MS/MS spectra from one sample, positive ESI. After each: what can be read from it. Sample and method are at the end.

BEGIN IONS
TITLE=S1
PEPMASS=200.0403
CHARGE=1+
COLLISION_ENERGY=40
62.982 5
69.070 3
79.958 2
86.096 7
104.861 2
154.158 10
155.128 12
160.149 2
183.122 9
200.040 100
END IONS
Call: Unknown. Retention 11.0 min.

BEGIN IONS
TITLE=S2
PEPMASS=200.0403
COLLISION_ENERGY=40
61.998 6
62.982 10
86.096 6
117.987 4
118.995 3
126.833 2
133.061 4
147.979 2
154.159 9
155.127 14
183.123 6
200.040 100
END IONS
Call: No confident match or formula. Retention 10.6 min.

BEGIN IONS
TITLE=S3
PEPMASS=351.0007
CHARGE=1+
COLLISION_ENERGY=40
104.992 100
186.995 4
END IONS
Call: Likely salt cluster ion: C8H12O8Na5+. (p = 0.93). Retention 10.0 min.

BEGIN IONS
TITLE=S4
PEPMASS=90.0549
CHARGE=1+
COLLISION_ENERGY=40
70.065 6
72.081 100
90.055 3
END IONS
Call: The ion is C3H8NO2+. Some main peaks are unassigned, so the spectrum may be mixed. Retention 11.5 min.

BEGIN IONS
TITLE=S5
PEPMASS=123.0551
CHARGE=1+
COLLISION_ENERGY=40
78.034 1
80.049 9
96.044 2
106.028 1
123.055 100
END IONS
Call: [M+H]+ of C6H6N2O; best candidate, uncertain: Nicotinamide, NC(=O)c1cccnc1. Likely class: Pyridines and derivatives. (p = 0.62). Retention 11.2 min.
Candidates for C6H6N2O [M+H]+, with the chance of each: 62% Nicotinamide, NC(=O)c1cccnc1; 38% other
Annotated peaks: 123.055 = C6H7N2O+ precursor; 106.028 = C6H4NO+ (NH3 lost); 96.044 = C5H6NO+ (HCN lost); 80.049 = C5H6N+ (HNCO lost); 78.034 = C5H4N+ (CH3NO lost)

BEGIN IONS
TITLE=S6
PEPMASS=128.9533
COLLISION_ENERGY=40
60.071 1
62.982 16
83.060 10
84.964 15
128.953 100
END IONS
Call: Likely inorganic or metal-containing ion. (p = 0.80). Retention 10.9 min.

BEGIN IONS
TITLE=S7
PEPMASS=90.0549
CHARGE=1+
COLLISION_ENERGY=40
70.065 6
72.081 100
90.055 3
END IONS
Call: The ion is C3H8NO2+. Some main peaks are unassigned, so the spectrum may be mixed. Retention 10.1 min.

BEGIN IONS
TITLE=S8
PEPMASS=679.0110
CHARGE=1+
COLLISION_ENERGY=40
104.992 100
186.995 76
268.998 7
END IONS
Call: Likely salt cluster ion: C16H24O16Na9+. (p = 0.62). Retention 11.8 min.

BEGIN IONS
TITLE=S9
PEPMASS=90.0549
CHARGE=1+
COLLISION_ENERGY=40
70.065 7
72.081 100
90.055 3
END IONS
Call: Ion formula probably C3H8NO2+. This scan alone may not settle the call. Some main peaks are unassigned, so the spectrum may be mixed. Retention 10.3 min.

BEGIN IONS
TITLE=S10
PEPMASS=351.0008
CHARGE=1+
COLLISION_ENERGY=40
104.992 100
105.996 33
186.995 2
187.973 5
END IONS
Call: Likely salt cluster ion: C8H12O8Na5+. (p = 0.77). Retention 9.6 min.

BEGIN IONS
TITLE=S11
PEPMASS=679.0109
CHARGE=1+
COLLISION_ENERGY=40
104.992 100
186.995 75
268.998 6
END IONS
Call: Likely salt cluster ion: C16H24O16Na9+. (p = 0.62). Retention 9.7 min.

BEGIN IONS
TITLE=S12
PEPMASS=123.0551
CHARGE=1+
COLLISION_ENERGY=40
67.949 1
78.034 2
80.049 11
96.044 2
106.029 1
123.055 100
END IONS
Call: [M+H]+ of C6H6N2O; best candidate, uncertain: Nicotinamide, NC(=O)c1cccnc1. Likely class: Pyridines and derivatives. (p = 0.61). Retention 11.7 min.
Candidates for C6H6N2O [M+H]+, with the chance of each: 61% Nicotinamide, NC(=O)c1cccnc1; 39% other
Annotated peaks: 123.055 = C6H7N2O+ precursor; 106.029 = C6H4NO+ (NH3 lost); 96.044 = C5H6NO+ (HCN lost); 80.049 = C5H6N+ (HNCO lost); 78.034 = C5H4N+ (CH3NO lost)

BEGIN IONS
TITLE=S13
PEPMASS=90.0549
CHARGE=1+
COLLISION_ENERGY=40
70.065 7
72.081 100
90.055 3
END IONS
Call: Ion formula probably C3H8NO2+. Some main peaks are unassigned, so the spectrum may be mixed. Retention 10.7 min.

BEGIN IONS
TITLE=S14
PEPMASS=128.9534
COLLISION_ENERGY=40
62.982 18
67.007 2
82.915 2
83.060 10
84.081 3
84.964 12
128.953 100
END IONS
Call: Likely inorganic or metal-containing ion. (p = 0.80). Retention 11.3 min.

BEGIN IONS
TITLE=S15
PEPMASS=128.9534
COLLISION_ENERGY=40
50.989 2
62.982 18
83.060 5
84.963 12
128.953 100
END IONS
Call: Likely inorganic or metal-containing ion. (p = 0.80). Retention 11.5 min.

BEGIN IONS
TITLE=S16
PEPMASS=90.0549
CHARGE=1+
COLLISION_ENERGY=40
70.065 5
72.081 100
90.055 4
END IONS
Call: The ion is C3H8NO2+. Some main peaks are unassigned, so the spectrum may be mixed. Retention 10.5 min.

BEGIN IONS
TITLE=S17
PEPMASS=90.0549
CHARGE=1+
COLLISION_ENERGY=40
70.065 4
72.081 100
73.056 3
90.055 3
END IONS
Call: Ion formula probably C3H8NO2+. Some main peaks are unassigned, so the spectrum may be mixed. Retention 11.1 min.

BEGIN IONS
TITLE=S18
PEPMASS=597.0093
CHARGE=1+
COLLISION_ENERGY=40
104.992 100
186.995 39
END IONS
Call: Likely salt cluster ion: C14H21O14Na8+. (p = 0.92). Retention 10.7 min.

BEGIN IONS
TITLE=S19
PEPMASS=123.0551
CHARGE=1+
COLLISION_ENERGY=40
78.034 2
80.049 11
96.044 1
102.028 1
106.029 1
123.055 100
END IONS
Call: [M+H]+ of C6H6N2O; best candidate, uncertain: Nicotinamide, NC(=O)c1cccnc1. Likely class: Pyridines and derivatives. (p = 0.61). Retention 11.0 min.
Candidates for C6H6N2O [M+H]+, with the chance of each: 61% Nicotinamide, NC(=O)c1cccnc1; 39% other
Annotated peaks: 123.055 = C6H7N2O+ precursor; 106.029 = C6H4NO+ (NH3 lost); 96.044 = C5H6NO+ (HCN lost); 80.049 = C5H6N+ (HNCO lost); 78.034 = C5H4N+ (CH3NO lost)

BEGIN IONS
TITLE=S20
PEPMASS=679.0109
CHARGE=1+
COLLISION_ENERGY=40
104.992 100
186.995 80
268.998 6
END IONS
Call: Likely salt cluster ion: C16H24O16Na9+. (p = 0.62). Retention 11.1 min.

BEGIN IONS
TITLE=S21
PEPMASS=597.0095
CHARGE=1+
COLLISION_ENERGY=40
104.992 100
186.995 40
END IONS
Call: Likely salt cluster ion: C14H21O14Na8+. (p = 0.92). Retention 10.0 min.

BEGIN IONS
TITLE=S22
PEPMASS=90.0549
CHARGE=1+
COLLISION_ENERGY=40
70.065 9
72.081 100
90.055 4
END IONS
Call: The ion is C3H8NO2+. Some main peaks are unassigned, so the spectrum may be mixed. Retention 9.8 min.

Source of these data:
Organism: Mus musculus
Instrument: Thermo Q Exactive Orbitrap
Run details: extract: 80% methanol; material: embryonic stem cell derived eye organoids; strain: Rx-GFP knock-in EB5 embryonic stem cell line; genotype: wild type; treatment: none (no isotopic labeling); chromatography: HILIC; XBridge BEH Amide (100 x 3.0mm, 3.5um)
Study: Natural abundance of isotopic metabolite detection in mouse eye orgnaoids.
